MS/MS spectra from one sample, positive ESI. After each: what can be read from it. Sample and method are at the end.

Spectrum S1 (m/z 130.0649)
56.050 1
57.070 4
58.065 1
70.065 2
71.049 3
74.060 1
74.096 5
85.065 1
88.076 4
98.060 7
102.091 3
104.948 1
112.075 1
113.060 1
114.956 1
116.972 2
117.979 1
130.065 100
Ion formula probably C9H8N+. The call may need more than this one scan. RT 13.0 min.

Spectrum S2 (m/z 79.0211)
61.011 18 C2H5S+ loss of H2O
62.018 4
62.990 2
63.998 51
79.021 100 C2H7OS+ precursor
Dimethyl sulfoxide, C[S+](C)[O-]; C2H6OS, [M+H]+. No standard was run. (p = 0.90). RT 13.0 min.
Chance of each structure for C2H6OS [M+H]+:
Dimethyl sulfoxide, C[S+](C)[O-] 90%
none of these 10%

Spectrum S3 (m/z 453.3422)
96.081 3
114.091 7 C6H12NO+
209.164 15 C12H21N2O+
226.191 5 C12H24N3O+
227.175 3
228.159 6 C12H22NO3+
322.248 39 C18H32N3O2+
339.274 3
340.258 8 C18H34N3O3+
435.332 100 C24H43N4O3+ loss of H2O
453.342 87 C24H45N4O4+ precursor
[M+H]+ of C24H44N4O4; best candidate, uncertain: O=C1CCCCCNC(=O)CCCCCNC(=O)CCCCCNC(=O)CCCCCN1. (p = 0.64). RT 13.1 min.
Chance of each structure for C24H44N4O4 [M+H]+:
O=C1CCCCCNC(=O)CCCCCNC(=O)CCCCCNC(=O)CCCCCN1 64%
none of these 36%

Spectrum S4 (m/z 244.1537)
61.904 5
79.015 7
89.060 58 C4H9O2+
93.070 6 C7H9+
121.065 100 C8H9O+
133.086 20 C6H13O3+
139.075 10 C8H11O2+
140.925 9
153.939 5
165.091 65 C10H13O2+ loss of C2H9NO2
212.059 12
225.977 6
226.122 9
227.127 18 C12H19O4+ loss of NH3
229.039 6
244.156 12 C12H22NO4+ precursor
[M+NH4]+ of C12H18O4; best candidate, uncertain: 2-[2-(2-phenoxyethoxy)ethoxy]ethanol, OCCOCCOCCOc1ccccc1. Class: Phenol ethers. (p = 0.63). RT 12.9 min.
Chance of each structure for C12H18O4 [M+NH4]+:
2-[2-(2-phenoxyethoxy)ethoxy]ethanol, OCCOCCOCCOc1ccccc1 63%
none of these 37%

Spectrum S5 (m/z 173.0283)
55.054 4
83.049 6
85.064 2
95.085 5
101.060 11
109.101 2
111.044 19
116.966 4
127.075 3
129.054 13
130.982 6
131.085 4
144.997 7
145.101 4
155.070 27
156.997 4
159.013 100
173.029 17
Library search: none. No formula scored well. Fragments with one fitting formula: 111.044 C6H7O2+, 101.060 C5H9O2+, 83.049 C5H7O+. RT 13.2 min.

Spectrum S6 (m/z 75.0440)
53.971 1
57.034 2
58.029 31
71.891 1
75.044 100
Ion formula probably C3H7O2+. RT 12.9 min.

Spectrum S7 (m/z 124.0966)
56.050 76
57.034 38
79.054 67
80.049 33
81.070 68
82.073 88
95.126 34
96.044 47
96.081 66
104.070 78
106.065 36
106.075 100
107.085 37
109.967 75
Ion formula C4H14NO3+; adduct and structure open. Another ion of the same compound would help confirm this. RT 13.0 min.

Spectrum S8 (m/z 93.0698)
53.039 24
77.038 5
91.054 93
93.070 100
Ion formula C7H9+; adduct and structure open. RT 13.0 min.

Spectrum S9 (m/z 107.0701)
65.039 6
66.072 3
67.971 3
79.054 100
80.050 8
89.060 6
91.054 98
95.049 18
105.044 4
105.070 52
Ion formula C4H11O3+; adduct and structure open. This scan alone may not settle the call. RT 12.9 min.

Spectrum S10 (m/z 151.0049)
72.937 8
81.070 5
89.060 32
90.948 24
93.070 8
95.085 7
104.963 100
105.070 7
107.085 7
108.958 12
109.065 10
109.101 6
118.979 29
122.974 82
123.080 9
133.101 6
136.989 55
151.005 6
Likely inorganic or metal-containing ion. (p = 0.80). RT 13.0 min.

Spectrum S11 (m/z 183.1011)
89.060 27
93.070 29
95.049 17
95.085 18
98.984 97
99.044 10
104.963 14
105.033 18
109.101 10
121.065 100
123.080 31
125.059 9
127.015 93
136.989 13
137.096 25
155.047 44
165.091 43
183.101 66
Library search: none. No formula scored well. Neutral losses: H2O to 165.091, CH2O2 to 137.096, C2H4O2 to 123.080. Fragments with one fitting formula: 137.096 C9H13O+, 125.059 C7H9O2+, 123.080 C8H11O+, 121.065 C8H9O+, 109.101 C8H13+, 99.044 C5H7O2+, 95.085 C7H11+, 95.049 C6H7O+, 93.070 C7H9+, 89.060 C4H9O2+. Often a marker: 89.060 (polyethylene glycol unit); isomers are possible. RT 13.0 min.

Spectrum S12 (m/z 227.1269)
83.085 6 C6H11+
89.060 30 C4H9O2+
90.977 7
91.054 5 C7H7+
93.070 18 C7H9+
95.049 4 C6H7O+
109.101 3
121.065 100 C8H9O+
121.101 2
126.091 19
133.086 2
139.075 3
147.080 2
153.091 2
165.091 14 C10H13O2+ loss of C2H6O2
209.080 3
209.117 3
227.126 6 C12H19O4+ precursor
Ion C12H19O4+, likely [M+H]+ of C12H18O4; structure open. (p = 0.80). RT 13.1 min.
Chance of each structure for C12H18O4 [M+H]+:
2-[2-(2-phenoxyethoxy)ethoxy]ethanol, OCCOCCOCCOc1ccccc1 42%
none of these 58%

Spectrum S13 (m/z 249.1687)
59.049 53 C3H7O+
75.044 6 C3H7O2+
97.065 11 C6H9O+
99.080 6 C6H11O+
115.075 33 C6H11O2+
133.101 9 C10H13+
150.067 13
161.096 100 C11H13O+ loss of CH12O4
165.127 8 C11H17O+ loss of CH8O4
171.116 5
176.120 8
189.091 6
189.127 12
189.164 7
203.143 7
231.101 6
231.137 12
231.174 63
Ion formula probably C12H25O5+. The call may need more than this one scan. (p = 0.75). RT 13.2 min.

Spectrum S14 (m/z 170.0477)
70.065 6 C4H8N+ loss of H4O4S
83.085 2
88.076 1
95.085 2
97.101 2
108.011 7 C2H6NO2S+ loss of C2H6O2
110.060 2
125.096 2
134.027 3 C4H8NO2S+ loss of 2 H2O
135.080 2
138.091 4
140.070 2
142.123 2
152.037 60 C4H10NO3S+ loss of H2O
170.048 100 C4H12NO4S+ precursor
Likely 2-(2-hydroxyethylamino)ethanesulfonic acid, O=S(=O)(O)CCNCCO (C4H11NO4S, [M+H]+). Class: Organic sulfonic acids and derivatives. (p = 0.74). RT 12.9 min.
Chance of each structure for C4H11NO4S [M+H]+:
2-(2-hydroxyethylamino)ethanesulfonic acid, O=S(=O)(O)CCNCCO 74%
none of these 26%

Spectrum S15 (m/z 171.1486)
57.070 6 C4H9+
69.070 3 C5H9+
72.044 15 C3H6NO+ loss of C6H13N
73.028 5
83.085 5 C6H11+ loss of C3H8N2O
87.044 3
89.071 42 C3H9N2O+ loss of C6H10
93.070 2 C7H9+ loss of C2H10N2O
97.065 2 C6H9O+ loss of C3H10N2
107.085 2 C8H11+ loss of CH8N2O
111.080 4 C7H11O+ loss of C2H8N2
115.039 2
125.096 6 C8H13O+ loss of CH6N2
143.085 2
153.036 3
153.091 7
157.018 9
171.149 100 C9H19N2O+ precursor
[M+H]+ of C9H18N2O; a weak lead is 3-Cyclohexyl-1,1-dimethylurea, CN(C)C(=O)NC1CCCCC1 or something close to it. (p = 0.57). RT 13.0 min.
Chance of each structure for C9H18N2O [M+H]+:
3-Cyclohexyl-1,1-dimethylurea, CN(C)C(=O)NC1CCCCC1 29%
none of these 71%

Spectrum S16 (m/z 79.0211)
61.011 19 C2H5S+ loss of H2O
62.018 4
62.990 2
63.998 52
79.021 100 C2H7OS+ precursor
Dimethyl sulfoxide, C[S+](C)[O-]; C2H6OS, [M+H]+. No standard was run. (p = 0.90). RT 13.2 min.
Chance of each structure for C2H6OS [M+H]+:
Dimethyl sulfoxide, C[S+](C)[O-] 90%
none of these 10%

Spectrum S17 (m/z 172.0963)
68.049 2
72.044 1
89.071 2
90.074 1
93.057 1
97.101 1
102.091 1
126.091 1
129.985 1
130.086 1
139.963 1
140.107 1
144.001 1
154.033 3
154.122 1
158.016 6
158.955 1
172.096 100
Ion formula probably C8H14NO3+. Another ion of the same compound would help confirm this. RT 13.2 min.

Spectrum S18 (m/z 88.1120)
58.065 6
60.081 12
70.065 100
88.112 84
Ion C5H14N+, likely [M+H]+ of C5H13N; structure open. RT 13.1 min.

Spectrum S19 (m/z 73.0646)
53.002 3
53.039 3
55.054 100 C4H7+ loss of H2O
58.041 3
73.065 79 C4H9O+ precursor
Ion C4H9O+, likely [M+H]+ of C4H8O; structure open. Class: Organooxygen compounds. (p = 0.95). RT 13.1 min.
Chance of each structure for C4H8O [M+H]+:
Butanone, CCC(C)=O 47%
2-methylpropanal, CC(C)C=O 11%
none of these 42%

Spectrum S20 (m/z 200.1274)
57.045 6
74.096 16
75.100 9
89.060 28 C4H9O2+
91.967 6
95.049 7 C6H7O+
100.076 8
121.065 41 C8H9O+ loss of C2H9NO2
139.075 7 C8H11O2+ loss of C2H7NO
153.967 15
165.091 6 C10H13O2+ loss of H2O + NH3
172.075 10
172.097 15 C8H14NO3+ loss of C2H4
182.060 100
182.117 13 C10H16NO2+ loss of H2O
183.101 18 C10H15O3+ loss of NH3
186.024 14
200.128 89 C10H18NO3+ precursor
Ion formula probably C10H18NO3+. (p = 0.82). RT 13.0 min.
Chance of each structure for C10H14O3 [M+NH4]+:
2-(2-phenoxyethoxy)ethanol, OCCOCCOc1ccccc1 18%
none of these 82%

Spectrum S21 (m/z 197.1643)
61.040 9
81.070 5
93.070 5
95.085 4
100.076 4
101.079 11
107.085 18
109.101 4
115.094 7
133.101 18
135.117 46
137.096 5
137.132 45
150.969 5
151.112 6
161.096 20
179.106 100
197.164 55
Ion formula probably C11H21N2O+. RT 12.9 min.

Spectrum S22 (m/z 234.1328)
58.065 4 C3H8N+
59.049 5 C3H7O+
86.060 14 C4H8NO+
102.055 4 C4H8NO2+
104.107 45 C5H14NO+
126.052 8
130.977 49
155.070 3
170.117 5 C9H16NO2+ loss of CH2O2 + H2O
173.081 5 C8H13O4+ loss of C2H7NO
188.128 100 C9H18NO3+ loss of CH2O2
206.118 4
216.042 4
216.101 10
216.137 4
216.159 9
217.107 12 C10H17O5+ loss of NH3
234.136 5
Ion formula probably C10H20NO5+. This scan alone may not settle the call. (p = 0.82). RT 13.1 min.

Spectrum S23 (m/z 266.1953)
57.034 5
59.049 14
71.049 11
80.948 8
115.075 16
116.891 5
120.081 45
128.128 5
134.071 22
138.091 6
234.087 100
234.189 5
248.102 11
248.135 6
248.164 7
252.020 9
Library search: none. No formula scored well. Fragments with one fitting formula: 134.071 C7H8N3+, 120.081 C8H10N+, 59.049 C3H7O+. Often a marker: 120.081 (phenylalanine immonium); isomers are possible. RT 13.2 min.

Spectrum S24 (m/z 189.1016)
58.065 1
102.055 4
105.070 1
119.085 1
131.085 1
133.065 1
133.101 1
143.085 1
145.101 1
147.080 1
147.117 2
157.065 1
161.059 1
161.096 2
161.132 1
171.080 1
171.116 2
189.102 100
Ion formula C11H13N2O+; adduct and structure open. This scan alone may not settle the call. RT 13.1 min.

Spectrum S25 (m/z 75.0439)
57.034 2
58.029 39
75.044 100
Ion C3H7O2+, likely [M+H]+ of C3H6O2; structure open. RT 13.1 min.

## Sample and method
Instrument: Q Exactive HF
This injection: method: LC-HRMS Q Exactive HF, positive mode; setting: river, Luxembourg monitoring; extract: solid-phase extraction (HLB disk), acetonitrile/water 10:90; material: river surface water
Dataset: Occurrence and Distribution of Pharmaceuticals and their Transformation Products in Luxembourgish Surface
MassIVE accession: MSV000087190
